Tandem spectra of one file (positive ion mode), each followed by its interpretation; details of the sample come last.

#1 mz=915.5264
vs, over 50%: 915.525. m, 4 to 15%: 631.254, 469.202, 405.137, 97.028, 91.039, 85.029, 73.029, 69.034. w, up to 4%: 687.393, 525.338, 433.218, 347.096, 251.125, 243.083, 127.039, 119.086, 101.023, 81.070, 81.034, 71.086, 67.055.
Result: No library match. Formula: undetermined. Small ions: 119.086 C9H11+, 101.023 C4H5O3+, 97.028 C5H5O2+, 91.039 C3H7O3+, 85.029 C4H5O2+. Collision energy 27.5.

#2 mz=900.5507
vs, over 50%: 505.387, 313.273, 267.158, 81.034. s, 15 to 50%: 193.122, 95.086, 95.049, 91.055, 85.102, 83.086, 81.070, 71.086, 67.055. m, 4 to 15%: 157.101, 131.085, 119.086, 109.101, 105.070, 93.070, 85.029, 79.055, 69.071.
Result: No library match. Formula: undetermined. Small ions: 95.086 C7H11+, 83.086 C6H11+, 81.070 C6H9+, 81.034 C5H5O+, 71.086 C5H11+. Collision energy 27.5.

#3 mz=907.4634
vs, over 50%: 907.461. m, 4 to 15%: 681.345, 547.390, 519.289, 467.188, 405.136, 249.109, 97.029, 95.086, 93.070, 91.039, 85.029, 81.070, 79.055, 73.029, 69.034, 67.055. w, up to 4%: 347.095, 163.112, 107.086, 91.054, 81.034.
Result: Likely formula C45H72O17 ([M+Na]+, ion C45H72NaO17+). Collision energy 27.5.

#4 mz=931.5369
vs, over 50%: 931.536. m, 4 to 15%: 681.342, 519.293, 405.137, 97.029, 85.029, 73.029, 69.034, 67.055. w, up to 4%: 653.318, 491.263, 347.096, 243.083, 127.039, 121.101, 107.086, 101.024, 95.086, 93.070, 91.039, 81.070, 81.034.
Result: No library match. Formula: undetermined. Small ions: 97.029 C5H5O2+, 93.070 C7H9+, 91.039 C3H7O3+, 85.029 C4H5O2+, 81.070 C6H9+. Collision energy 27.5.

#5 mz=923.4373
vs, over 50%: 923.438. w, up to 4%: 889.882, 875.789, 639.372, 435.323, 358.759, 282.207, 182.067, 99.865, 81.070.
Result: Best ion formula, uncertain: C48H68NaO16+. Collision energy 27.5.

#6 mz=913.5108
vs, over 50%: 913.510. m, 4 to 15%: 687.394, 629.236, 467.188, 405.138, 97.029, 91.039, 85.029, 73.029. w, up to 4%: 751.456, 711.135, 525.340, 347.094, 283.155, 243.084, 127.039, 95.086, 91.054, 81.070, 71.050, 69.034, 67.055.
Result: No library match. Formula: undetermined. Small ions: 127.039 C6H7O3+, 97.029 C5H5O2+, 95.086 C7H11+, 91.054 C7H7+, 85.029 C4H5O2+. Collision energy 27.5.

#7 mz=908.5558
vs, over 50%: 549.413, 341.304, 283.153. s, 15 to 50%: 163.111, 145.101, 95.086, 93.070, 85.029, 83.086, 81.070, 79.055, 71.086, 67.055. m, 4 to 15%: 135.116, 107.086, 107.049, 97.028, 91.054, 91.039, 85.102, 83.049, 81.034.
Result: Likely formula C45H78O17 ([M+NH4]+, ion C45H82NO17+). Collision energy 27.5.

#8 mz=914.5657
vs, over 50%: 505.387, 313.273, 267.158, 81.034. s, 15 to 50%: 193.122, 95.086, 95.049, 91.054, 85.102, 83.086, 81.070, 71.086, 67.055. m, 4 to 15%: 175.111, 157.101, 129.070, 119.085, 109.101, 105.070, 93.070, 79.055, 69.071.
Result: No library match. Formula: undetermined. Small ions: 95.086 C7H11+, 95.049 C6H7O+, 83.086 C6H11+, 81.034 C5H5O+, 71.086 C5H11+. Collision energy 27.5.

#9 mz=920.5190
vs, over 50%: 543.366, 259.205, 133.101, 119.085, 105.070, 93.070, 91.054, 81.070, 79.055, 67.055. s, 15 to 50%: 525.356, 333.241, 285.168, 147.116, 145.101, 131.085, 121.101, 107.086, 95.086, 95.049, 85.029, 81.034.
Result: Likely formula C45H74O18 ([M+NH4]+, ion C45H78NO18+). Collision energy 27.5.

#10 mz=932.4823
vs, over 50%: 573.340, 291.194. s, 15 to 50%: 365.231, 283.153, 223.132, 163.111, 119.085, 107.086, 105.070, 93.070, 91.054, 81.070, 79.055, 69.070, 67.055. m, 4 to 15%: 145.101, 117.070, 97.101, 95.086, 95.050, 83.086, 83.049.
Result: Likely formula C45H70O19 ([M+NH4]+, ion C45H74NO19+). Collision energy 27.5.

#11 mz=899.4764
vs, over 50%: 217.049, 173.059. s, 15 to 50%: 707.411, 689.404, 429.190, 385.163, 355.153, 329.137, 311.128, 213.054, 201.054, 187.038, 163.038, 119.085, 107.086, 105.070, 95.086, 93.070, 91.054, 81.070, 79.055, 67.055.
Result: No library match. Formula: undetermined. Small ions: 95.086 C7H11+, 93.070 C7H9+, 91.054 C7H7+, 81.070 C6H9+, 79.055 C6H7+. Commonly read as 91.054 (benzyl or tropylium), though other structures fit. Collision energy 27.5.

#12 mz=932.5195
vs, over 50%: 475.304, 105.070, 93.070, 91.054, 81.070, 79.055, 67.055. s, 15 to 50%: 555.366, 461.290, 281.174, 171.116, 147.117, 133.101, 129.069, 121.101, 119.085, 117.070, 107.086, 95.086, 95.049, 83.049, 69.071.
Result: Likely formula C46H74O18 ([M+NH4]+, ion C46H78NO18+). Collision energy 27.5.

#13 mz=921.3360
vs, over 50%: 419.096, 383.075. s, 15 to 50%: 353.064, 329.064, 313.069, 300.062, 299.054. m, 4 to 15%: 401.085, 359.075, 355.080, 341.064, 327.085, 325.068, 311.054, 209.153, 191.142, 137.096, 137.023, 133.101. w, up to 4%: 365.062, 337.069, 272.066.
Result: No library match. Formula: undetermined. Small ions: 137.096 C9H13O+, 133.101 C10H13+. Collision energy 27.5.

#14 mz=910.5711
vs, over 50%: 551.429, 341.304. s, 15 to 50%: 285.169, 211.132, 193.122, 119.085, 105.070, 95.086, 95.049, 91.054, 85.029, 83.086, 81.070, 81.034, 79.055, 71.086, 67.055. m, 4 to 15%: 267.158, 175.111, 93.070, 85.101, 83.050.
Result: Likely formula C45H80O17 ([M+NH4]+, ion C45H84NO17+). Collision energy 27.5.

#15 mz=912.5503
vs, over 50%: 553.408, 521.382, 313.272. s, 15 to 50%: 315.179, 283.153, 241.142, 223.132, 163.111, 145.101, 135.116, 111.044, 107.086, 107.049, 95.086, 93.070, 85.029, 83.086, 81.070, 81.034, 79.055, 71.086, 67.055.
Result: Likely formula C44H78O18 ([M+NH4]+, ion C44H82NO18+). Collision energy 27.5.

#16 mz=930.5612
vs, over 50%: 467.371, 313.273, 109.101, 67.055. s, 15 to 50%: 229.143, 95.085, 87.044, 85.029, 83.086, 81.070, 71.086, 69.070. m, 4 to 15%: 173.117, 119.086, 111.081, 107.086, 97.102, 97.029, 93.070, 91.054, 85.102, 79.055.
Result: Likely formula C44H80O19 ([M+NH4]+, ion C44H84NO19+). Collision energy 27.5.

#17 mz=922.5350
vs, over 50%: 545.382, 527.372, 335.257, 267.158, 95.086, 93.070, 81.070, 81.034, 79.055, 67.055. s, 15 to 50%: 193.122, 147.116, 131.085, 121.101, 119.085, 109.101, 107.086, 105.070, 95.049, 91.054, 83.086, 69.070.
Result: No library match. Formula: undetermined. Small ions: 95.086 C7H11+, 93.070 C7H9+, 81.070 C6H9+, 81.034 C5H5O+, 79.055 C6H7+. Collision energy 27.5.

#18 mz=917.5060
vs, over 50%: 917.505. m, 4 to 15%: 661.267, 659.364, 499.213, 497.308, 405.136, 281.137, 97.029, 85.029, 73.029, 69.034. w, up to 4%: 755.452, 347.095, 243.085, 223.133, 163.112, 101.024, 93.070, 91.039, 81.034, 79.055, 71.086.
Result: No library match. Formula: undetermined. Precursor loses C6H10O5 to 755.452. Small ions: 101.024 C4H5O3+, 97.029 C5H5O2+, 91.039 C3H7O3+, 85.029 C4H5O2+, 73.029 C3H5O2+. Collision energy 27.5.

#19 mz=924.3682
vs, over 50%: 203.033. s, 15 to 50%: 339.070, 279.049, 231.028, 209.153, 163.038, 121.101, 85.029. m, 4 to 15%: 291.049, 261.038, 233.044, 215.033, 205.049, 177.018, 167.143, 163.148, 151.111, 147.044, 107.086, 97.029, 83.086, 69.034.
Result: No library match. Formula: undetermined. Small ions: 167.143 C11H19O+, 121.101 C9H13+, 107.086 C8H11+, 97.029 C5H5O2+, 85.029 C4H5O2+. Collision energy 27.5.

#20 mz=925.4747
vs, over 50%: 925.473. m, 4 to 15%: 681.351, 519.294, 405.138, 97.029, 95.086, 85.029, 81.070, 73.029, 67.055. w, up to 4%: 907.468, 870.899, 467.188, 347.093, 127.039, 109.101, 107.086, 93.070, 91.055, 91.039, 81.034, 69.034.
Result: Likely formula C45H74O18 ([M+Na]+, ion C45H74NaO18+). Collision energy 27.5.

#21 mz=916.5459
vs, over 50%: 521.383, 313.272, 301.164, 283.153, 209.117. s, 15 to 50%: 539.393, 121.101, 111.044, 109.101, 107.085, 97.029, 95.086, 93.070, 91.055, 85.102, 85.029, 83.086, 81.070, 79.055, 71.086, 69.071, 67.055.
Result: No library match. Formula: undetermined. Small ions: 109.101 C8H13+, 95.086 C7H11+, 93.070 C7H9+, 81.070 C6H9+, 79.055 C6H7+. Collision energy 27.5.

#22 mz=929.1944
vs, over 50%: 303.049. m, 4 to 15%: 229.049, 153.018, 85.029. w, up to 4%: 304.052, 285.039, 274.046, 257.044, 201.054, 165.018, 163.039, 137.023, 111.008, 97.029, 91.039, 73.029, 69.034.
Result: Best ion formula, uncertain: C37H46KO25+. Collision energy 27.5.

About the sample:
Species named by the depositors: Nerium oleander
Acquired on: Q Exactive
Dataset: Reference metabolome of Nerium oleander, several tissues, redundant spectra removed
